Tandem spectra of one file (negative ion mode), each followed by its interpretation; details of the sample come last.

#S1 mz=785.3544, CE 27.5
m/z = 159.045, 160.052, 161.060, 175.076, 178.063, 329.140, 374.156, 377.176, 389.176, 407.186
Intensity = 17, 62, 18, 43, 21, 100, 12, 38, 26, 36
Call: Formula: undetermined. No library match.

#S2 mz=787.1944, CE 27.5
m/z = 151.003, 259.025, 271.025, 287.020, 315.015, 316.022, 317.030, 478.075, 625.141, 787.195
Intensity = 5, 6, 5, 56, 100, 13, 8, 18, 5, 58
ion = -, C13H7O6-, -, -, -, C15H8O8-•, C15H9O8-, C21H18O13-•, C27H29O17-, C33H39O22- (precursor)
Call: Tentatively CC1OC(Oc2c(-c3cc(O)c(O)c(O)c3)oc3cc(OC4OC(CO)C(O)C(O)C4O)cc(O)c3c2=O)C(OC2OC(CO)C(O)C(O)C2O)C(O)C1O or a related isomer (C33H40O22, [M-H]-).

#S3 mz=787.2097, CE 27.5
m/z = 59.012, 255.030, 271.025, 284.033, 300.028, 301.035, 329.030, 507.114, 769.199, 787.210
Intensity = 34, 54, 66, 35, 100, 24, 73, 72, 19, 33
ion = -, -, -, C15H8O6-•, C15H8O7-•, C15H9O7-, C16H9O8-, C23H23O13-, C37H37O18-, C37H39O19- (precursor)
Call: Likely formula C37H40O19 ([M-H]-, ion C37H39O19-).

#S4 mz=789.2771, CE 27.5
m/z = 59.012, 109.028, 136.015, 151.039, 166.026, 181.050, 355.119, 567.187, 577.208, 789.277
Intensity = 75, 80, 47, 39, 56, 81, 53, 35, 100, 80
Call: Low-mass fragments fit 166.026 C6H4N3O3-. Formula: undetermined. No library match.

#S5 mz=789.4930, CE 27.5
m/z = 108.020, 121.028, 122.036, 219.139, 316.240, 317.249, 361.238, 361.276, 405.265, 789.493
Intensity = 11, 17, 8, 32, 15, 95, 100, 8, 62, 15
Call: Low-mass fragments fit 122.036 C5H4N3O-, 108.020 C4H2N3O-. Formula: undetermined. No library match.

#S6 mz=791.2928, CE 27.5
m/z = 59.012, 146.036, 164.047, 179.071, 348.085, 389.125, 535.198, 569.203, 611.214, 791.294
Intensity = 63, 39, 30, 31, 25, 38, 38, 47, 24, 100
ion = -, -, -, C10H11O3-, C17H16O8-•, C20H21O8-, C30H31O9-, C30H33O11-, C32H35O12-, C42H47O15- (precursor)
Call: Best ion formula, uncertain: C42H47O15-.

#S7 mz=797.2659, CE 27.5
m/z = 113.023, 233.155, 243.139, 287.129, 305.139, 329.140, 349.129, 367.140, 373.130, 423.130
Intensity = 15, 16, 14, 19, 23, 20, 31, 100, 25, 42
ion = -, C15H21O2-, C16H19O2-, C17H19O4-, C17H21O5-, C19H21O5-, C18H21O7-, C18H23O8-, C20H21O7-, C20H23O10-
Call: Best ion formula, uncertain: C40H45O17-.

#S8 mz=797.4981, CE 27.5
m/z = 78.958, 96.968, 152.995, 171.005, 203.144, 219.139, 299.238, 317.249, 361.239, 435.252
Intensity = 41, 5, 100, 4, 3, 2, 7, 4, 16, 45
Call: Best ion formula, uncertain: C43H74O11P-.

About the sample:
Source given for the study: Ginkgo biloba
MS platform: Q Exactive
Title: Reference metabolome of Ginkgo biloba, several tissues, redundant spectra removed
